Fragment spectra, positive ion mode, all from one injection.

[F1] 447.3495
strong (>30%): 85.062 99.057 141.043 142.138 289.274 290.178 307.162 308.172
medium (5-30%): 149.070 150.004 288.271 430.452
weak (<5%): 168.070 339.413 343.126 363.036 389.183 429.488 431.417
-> Best ion formula, uncertain: C28H47O4+. Some main peaks are unassigned, so the spectrum may be mixed. Retention time: 932 s.

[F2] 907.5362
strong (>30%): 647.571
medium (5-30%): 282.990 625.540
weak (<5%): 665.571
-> Ion C47H81NaO13P+, likely [M+Na]+ of C47H81O13P; structure open. Likely class: Glycerophospholipids. A better scan would help confirm this. (p = 0.91). Retention time: 927 s.

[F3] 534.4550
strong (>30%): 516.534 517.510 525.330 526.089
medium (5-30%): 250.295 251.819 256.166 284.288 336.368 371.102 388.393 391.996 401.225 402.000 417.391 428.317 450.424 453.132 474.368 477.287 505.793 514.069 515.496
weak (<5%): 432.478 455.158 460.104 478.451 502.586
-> Best ion formula, uncertain: C33H60NO4+. A better scan would help confirm this. Some main peaks are unassigned, so the spectrum may be mixed. Retention time: 940 s.

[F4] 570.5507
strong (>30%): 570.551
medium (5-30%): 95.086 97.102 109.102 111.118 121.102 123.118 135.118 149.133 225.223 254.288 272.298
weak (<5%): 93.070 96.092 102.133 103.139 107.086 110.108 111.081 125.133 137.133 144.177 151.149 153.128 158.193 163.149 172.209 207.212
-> Small ions: 163.149 C12H19+, 153.128 C10H17O+, 151.149 C11H19+, 149.133 C11H17+, 137.133 C10H17+, 135.118 C10H15+, 125.133 C9H17+, 123.118 C9H15+, 121.102 C9H13+, 111.118 C8H15+, 111.081 C7H11O+, 109.102 C8H13+, 107.086 C8H11+, 97.102 C7H13+, 95.086 C7H11+, 93.070 C7H9+. Retention time: 946 s.

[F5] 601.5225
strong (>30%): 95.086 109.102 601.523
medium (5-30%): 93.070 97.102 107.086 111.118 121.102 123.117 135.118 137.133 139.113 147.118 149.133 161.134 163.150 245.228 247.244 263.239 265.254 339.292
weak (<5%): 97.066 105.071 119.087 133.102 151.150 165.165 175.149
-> Ion C39H69O4+, likely [M+H-H2O]+ of C39H70O5; structure open. (p = 0.83). Retention time: 945 s.
Assigned peaks: 601.523 C39H69O4+ precursor | 339.292 C21H39O3+ | 265.254 C18H33O+ | 263.239 C18H31O+ | 247.244 C18H31+ | 245.228 C18H29+ | 175.149 C13H19+ | 165.165 C12H21+ | 163.150 C12H19+ | 161.134 C12H17+ | 151.150 C11H19+ | 149.133 C11H17+ | 147.118 C11H15+ | 139.113 C9H15O+ | 137.133 C10H17+ | 135.118 C10H15+ | 133.102 C10H13+ | 123.117 C9H15+ | 121.102 C9H13+ | 119.087 C9H11+ | 111.118 C8H15+ | 109.102 C8H13+ | 107.086 C8H11+ | 105.071 C8H9+ | 97.102 C7H13+ | 97.066 C6H9O+ | 95.086 C7H11+ | 93.070 C7H9+

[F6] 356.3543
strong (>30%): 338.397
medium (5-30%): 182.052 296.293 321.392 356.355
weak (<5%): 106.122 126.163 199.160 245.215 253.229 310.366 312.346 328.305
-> Best ion formula, uncertain: C22H46NO2+. Some main peaks are unassigned, so the spectrum may be mixed. Retention time: 947 s.

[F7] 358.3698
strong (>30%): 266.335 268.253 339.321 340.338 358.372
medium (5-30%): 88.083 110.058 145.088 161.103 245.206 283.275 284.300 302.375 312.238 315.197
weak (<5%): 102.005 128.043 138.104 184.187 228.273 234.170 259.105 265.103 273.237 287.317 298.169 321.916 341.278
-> Best ion formula, uncertain: C22H48NO2+. Retention time: 929 s.

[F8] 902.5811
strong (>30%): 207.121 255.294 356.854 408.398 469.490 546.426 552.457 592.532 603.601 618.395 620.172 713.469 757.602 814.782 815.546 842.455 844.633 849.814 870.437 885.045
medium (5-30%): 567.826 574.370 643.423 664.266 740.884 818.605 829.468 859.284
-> Best ion formula, uncertain: C47H85NO13P+. A better scan would help confirm this. Retention time: 927 s.

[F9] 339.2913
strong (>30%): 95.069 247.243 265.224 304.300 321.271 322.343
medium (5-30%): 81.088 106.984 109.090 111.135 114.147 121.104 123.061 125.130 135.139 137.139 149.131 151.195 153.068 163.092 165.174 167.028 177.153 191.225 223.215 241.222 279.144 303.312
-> Best ion formula, uncertain: C21H39O3+. Some main peaks are unassigned, so the spectrum may be mixed. Retention time: 937 s.

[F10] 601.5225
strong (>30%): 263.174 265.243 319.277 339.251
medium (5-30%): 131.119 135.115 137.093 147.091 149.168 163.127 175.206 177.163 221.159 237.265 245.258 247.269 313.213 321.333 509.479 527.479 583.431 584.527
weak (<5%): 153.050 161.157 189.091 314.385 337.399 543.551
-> Best ion formula, uncertain: C39H69O4+. A better scan would help confirm this. Some main peaks are unassigned, so the spectrum may be mixed. Retention time: 945 s.

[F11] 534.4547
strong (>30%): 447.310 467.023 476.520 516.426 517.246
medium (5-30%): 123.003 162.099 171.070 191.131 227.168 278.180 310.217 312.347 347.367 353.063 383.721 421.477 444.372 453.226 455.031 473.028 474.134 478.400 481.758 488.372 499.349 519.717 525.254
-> Best ion formula, uncertain: C33H60NO4+. Some main peaks are unassigned, so the spectrum may be mixed. Retention time: 930 s.

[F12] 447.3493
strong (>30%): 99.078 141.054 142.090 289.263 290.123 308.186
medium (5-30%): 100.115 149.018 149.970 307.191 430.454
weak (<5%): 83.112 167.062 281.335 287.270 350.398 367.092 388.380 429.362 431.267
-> Best ion formula, uncertain: C28H47O4+. A better scan would help confirm this. Some main peaks are unassigned, so the spectrum may be mixed. Retention time: 941 s.

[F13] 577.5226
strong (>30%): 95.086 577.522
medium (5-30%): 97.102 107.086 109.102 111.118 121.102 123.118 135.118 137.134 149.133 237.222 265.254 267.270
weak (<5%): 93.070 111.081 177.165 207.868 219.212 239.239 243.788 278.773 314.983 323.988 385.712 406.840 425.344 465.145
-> Ion C37H69O4+, likely [M+H-H2O]+ of C37H70O5; structure open. Likely class: Glycerolipids. (p = 0.91). Retention time: 940 s.
Assigned peaks: 577.522 C37H69O4+ precursor | 267.270 C18H35O+ | 265.254 C18H33O+ | 239.239 C16H31O+ | 219.212 C16H27+ | 177.165 C13H21+ | 149.133 C11H17+ | 137.134 C10H17+ | 135.118 C10H15+ | 123.118 C9H15+ | 121.102 C9H13+ | 111.118 C8H15+ | 111.081 C7H11O+ | 109.102 C8H13+ | 107.086 C8H11+ | 97.102 C7H13+ | 95.086 C7H11+ | 93.070 C7H9+

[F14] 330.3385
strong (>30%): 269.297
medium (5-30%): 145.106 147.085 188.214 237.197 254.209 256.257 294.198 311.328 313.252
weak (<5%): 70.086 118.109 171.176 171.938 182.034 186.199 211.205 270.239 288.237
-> Best ion formula, uncertain: C20H44NO2+. Some main peaks are unassigned, so the spectrum may be mixed. Retention time: 934 s.

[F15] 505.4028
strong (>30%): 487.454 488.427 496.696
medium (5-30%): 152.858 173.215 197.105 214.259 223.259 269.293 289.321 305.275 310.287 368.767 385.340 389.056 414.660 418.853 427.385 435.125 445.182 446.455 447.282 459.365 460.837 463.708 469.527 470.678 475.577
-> Best ion formula, uncertain: C30H53N2O4+. A better scan would help confirm this. Some main peaks are unassigned, so the spectrum may be mixed. Retention time: 944 s.

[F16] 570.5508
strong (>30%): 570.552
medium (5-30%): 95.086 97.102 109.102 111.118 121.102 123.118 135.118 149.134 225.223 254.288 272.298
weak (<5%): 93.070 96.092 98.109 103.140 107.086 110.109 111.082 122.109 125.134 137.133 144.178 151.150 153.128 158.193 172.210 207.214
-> Small ions: 153.128 C10H17O+, 149.134 C11H17+, 137.133 C10H17+, 135.118 C10H15+, 125.134 C9H17+, 123.118 C9H15+, 121.102 C9H13+, 111.118 C8H15+, 109.102 C8H13+, 107.086 C8H11+, 97.102 C7H13+, 95.086 C7H11+, 93.070 C7H9+. Retention time: 938 s.

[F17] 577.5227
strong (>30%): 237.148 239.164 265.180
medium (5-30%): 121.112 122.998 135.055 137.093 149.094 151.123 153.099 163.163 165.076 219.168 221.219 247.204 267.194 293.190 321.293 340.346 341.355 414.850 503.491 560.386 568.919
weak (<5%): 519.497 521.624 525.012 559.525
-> Composition C37H69O4+; not identified further. A better scan would help confirm this. Retention time: 930 s.

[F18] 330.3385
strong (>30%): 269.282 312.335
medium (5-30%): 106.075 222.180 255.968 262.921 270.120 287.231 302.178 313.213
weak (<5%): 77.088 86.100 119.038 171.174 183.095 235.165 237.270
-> Composition C20H44NO2+; not identified further. A better scan would help confirm this. Some main peaks are unassigned, so the spectrum may be mixed. Retention time: 944 s.

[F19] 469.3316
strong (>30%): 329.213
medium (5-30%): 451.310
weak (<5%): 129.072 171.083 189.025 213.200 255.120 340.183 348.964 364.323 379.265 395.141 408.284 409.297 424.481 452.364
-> Best ion formula, uncertain: C28H46NaO4+. Another ion of the same compound would help confirm this. (p = 0.82). Retention time: 928 s.
Assigned peaks: 329.213 C21H29O3+ (loss of C7H17NaO)

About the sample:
Source: Homo sapiens
Mass spectrometer: LTQ Orbitrap Velos
Study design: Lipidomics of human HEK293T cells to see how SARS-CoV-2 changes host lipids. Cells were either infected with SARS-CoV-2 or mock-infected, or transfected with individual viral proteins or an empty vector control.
Material: cells
Strain: HEK293T
Treatment: viral protein NSP7 plasmid
Time: 48 h
Title: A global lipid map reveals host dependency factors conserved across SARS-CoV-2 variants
